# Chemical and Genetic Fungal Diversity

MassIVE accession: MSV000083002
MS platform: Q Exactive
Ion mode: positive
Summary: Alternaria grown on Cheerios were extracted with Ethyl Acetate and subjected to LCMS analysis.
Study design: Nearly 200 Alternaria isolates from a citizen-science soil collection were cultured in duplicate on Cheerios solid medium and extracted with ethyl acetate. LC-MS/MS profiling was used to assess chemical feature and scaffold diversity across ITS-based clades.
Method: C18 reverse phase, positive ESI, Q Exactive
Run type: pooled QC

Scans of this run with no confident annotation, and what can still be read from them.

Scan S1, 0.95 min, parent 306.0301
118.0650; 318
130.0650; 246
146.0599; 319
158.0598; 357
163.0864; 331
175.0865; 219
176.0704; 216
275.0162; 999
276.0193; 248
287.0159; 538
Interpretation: Not annotated.

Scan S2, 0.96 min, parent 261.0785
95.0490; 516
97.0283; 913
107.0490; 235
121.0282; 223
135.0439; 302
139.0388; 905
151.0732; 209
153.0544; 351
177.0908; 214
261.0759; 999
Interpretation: Candidate ion formulas, none certain: C11H17O5S+, score 0.85. The first would be C11H16O5S as [M+H]+. If C11H17O5S+: main product ions: 177.0908 C11H13O2+, 153.0544 C8H9O3+, 139.0388 C7H7O3+, 135.0439 C8H7O2+, 121.0282 C7H5O2+, 107.0490 C7H7O+, 97.0283 C5H5O2+, 95.0490 C6H7O+.

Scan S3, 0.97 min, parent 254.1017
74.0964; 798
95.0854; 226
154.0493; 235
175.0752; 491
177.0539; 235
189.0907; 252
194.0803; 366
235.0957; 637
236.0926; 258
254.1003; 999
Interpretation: Precursor loses C2H4O2 to 194.0803. Small ions: 154.0493 C7H8NO3+, 95.0854 C7H11+, 74.0964 C4H12N+.

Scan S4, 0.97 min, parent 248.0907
95.0490; 239 C6H7O+ (loss of C7H7NO3)
120.0806; 312 C8H10N+ (loss of C5H4O4)
123.0439; 256 C7H7O2+ (loss of C6H7NO2)
133.0648; 327 C9H9O+ (loss of C4H5NO3)
137.0580; 244
151.0388; 263 C8H7O3+ (loss of C5H7NO)
161.0595; 435 C10H9O2+ (loss of C3H5NO2)
197.0446; 521
202.0862; 354 C12H12NO2+ (loss of CH2O2)
248.0915; 999 C13H14NO4+ (precursor)
Interpretation: Ion formula probably C13H14NO4+. This scan alone may not settle the call.

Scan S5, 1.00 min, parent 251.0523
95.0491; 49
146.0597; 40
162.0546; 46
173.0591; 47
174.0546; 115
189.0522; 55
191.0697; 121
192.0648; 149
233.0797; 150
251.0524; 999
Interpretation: Composition C10H12NaO6+; not identified further. This scan alone may not settle the call.

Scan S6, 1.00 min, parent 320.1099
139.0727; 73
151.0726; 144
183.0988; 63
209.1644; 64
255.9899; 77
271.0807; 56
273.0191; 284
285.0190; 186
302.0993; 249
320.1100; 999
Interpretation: Ion formula probably C14H19NNaO6+. This scan alone may not settle the call.

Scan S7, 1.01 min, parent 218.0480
87.0262; 387 C4H7S+ (loss of C4H5NO4)
104.0527; 560 C4H10NS+ (loss of C4H2O4)
132.0476; 999 C5H10NOS+ (loss of C3H2O3)
137.0596; 610 C8H9O2+ (loss of H3NO2S)
156.0653; 501 C7H10NO3+ (loss of CH2OS)
156.0805; 360
181.0858; 305
190.0530; 410 C7H12NO3S+ (loss of CO)
200.0375; 338 C8H10NO3S+ (loss of H2O)
218.0476; 256 C8H12NO4S+ (precursor)
Interpretation: Likely formula C8H11NO4S ([M+H]+, ion C8H12NO4S+).

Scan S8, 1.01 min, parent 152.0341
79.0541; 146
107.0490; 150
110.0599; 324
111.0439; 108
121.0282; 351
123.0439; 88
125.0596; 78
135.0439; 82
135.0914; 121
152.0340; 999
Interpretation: Unknown.

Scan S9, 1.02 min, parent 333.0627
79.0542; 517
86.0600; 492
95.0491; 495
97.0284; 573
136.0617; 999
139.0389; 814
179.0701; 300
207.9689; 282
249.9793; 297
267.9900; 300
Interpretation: Small ions: 139.0389 C7H7O3+, 136.0617 C5H6N5+, 97.0284 C5H5O2+, 95.0491 C6H7O+, 86.0600 C4H8NO+, 79.0542 C6H7+.

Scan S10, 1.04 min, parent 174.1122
67.0543; 468 C5H7+ (loss of C3H9NO3)
71.0491; 498 C4H7O+ (loss of C4H9NO2)
86.0963; 455 C5H12N+ (loss of C3H4O3)
104.0527; 409
109.1011; 518
113.0595; 713 C6H9O2+ (loss of C2H7NO)
127.0752; 359 C7H11O2+ (loss of CH5NO)
132.0476; 601
146.0598; 999
174.1125; 528 C8H16NO3+ (precursor)
Interpretation: Composition C8H16NO3+; not identified further.

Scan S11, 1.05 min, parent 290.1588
81.0334; 392 C5H5O+
81.0698; 560 C6H9+
95.0491; 471 C6H7O+ (loss of C7H17NO5)
95.0855; 999 C7H11+ (loss of C6H13NO6)
121.0284; 427 C7H5O2+ (loss of C6H19NO4)
123.0441; 397 C7H7O2+ (loss of C6H17NO4)
123.0803; 703 C8H11O+ (loss of C5H13NO5)
139.0389; 957 C7H7O3+ (loss of C6H17NO3)
139.0726; 500
193.0495; 399
Interpretation: Likely formula C13H20O6 ([M+NH4]+, ion C13H24NO6+). This scan alone may not settle the call.

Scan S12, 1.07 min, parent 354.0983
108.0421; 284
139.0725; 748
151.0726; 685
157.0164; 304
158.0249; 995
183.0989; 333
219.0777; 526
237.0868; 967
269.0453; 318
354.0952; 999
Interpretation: Not annotated.

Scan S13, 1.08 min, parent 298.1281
130.0649; 104 C9H8N+ (loss of C5H12O6)
148.0391; 240 C8H6NO2+ (loss of C6H14O4)
148.0754; 128 C9H10NO+ (loss of C5H10O5)
161.0594; 148 C10H9O2+ (loss of C4H11NO4)
176.0703; 404 C10H10NO2+ (loss of C4H10O4)
192.0650; 177 C10H10NO3+ (loss of C4H10O3)
206.0632; 317
208.0965; 999 C11H14NO3+ (loss of C3H6O3)
252.0685; 771
280.1191; 85
Interpretation: Ion formula probably C14H20NO6+.
Ranked candidates for C14H19NO6 [M+H]+: Triticone E, CCC=C1C=CC(=O)C(O)C12C(=O)N(OC)C(C)(O)C2O: 0.12; something else: 0.88

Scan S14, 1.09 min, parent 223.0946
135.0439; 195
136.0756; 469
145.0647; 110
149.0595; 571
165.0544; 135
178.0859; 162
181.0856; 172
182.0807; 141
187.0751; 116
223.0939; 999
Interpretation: Ion formula probably C10H16NaO4+. This ion alone may not settle the call.

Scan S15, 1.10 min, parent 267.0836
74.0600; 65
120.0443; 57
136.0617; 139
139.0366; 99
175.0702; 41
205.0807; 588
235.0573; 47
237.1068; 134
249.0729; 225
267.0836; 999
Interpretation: Likely formula C11H16O6 ([M+Na]+, ion C11H16NaO6+).
